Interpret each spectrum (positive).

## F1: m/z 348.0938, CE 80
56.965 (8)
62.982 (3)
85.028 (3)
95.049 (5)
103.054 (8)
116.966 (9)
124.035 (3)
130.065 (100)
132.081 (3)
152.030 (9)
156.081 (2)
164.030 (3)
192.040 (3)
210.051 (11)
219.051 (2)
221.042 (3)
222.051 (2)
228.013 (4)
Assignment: Low-mass fragments fit 130.065 C9H8N+, 103.054 C8H7+, 95.049 C6H7O+. Possible markers: 130.065 (indole methylene).

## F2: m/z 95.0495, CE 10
67.055 (3) "C5H7+ (loss of CO)"
80.035 (1)
81.034 (2) "C5H5O+ (loss of CH2)"
83.037 (1)
93.070 (1)
95.049 (100) "precursor"
Assignment: Best ion formula, uncertain: C6H7O+. Possibly formed in the source.

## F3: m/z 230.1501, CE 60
56.965 (28)
67.054 (7) "C5H7+"
70.065 (5) "C4H8N+"
79.054 (5) "C6H7+"
84.960 (6)
87.055 (9) "C3H7N2O+"
90.055 (100) "C3H8NO2+"
91.054 (6) "C7H7+"
96.044 (9) "C5H6NO+"
115.979 (8)
116.966 (12)
117.966 (6)
118.963 (6)
132.077 (16) "C4H10N3O2+ (loss of C6H10O)"
144.081 (7)
159.988 (8)
202.018 (18)
220.028 (46)
Assignment: C10H20N3O3+; most likely C10H19N3O3 as [M+H]+. No structure assigned.

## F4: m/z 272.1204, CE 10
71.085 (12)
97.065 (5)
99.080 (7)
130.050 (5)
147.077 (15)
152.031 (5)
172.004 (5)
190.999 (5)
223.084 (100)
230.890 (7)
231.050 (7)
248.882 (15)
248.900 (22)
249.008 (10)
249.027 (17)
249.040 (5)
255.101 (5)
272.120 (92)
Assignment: Low-mass fragments fit 147.077 C5H11N2O3+, 71.085 C5H11+.

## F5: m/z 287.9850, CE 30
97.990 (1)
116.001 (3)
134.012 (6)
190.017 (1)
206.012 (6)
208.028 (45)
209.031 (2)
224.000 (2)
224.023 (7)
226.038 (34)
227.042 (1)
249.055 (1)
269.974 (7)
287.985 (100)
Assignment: Neutral losses: H2O to 269.974, SO3 to 208.028.

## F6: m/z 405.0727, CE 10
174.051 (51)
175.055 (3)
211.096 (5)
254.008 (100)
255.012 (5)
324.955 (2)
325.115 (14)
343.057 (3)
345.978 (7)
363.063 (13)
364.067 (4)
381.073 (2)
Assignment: Formula candidates: C13H19N4O7P2+ (score 0.10, explains 78%). Neutral losses: C2H2O to 363.063, SO3 to 325.115.

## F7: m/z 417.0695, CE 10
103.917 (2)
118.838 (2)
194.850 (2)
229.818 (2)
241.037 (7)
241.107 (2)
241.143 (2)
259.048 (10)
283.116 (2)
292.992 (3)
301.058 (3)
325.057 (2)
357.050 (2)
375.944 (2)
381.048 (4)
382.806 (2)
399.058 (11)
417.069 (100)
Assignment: Neutral losses: 2 H2O to 381.048, C6H8O6 to 241.037.

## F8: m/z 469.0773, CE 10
72.095 (6)
114.066 (24)
214.997 (11)
233.008 (15)
275.019 (100) "C13H7O7+"
293.029 (14) "C13H9O8+"
293.045 (9) "C17H9O5+"
293.102 (12)
293.136 (10)
293.364 (7)
311.056 (34) "C17H11O6+"
364.085 (6)
367.034 (6)
409.048 (16)
427.056 (12)
428.015 (48)
451.065 (6)
469.078 (49) "precursor"
Assignment: Best ion formula, uncertain: C23H17O11+. This scan alone may not settle the call.

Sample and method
Species named by the depositors: Homo sapiens
Dataset: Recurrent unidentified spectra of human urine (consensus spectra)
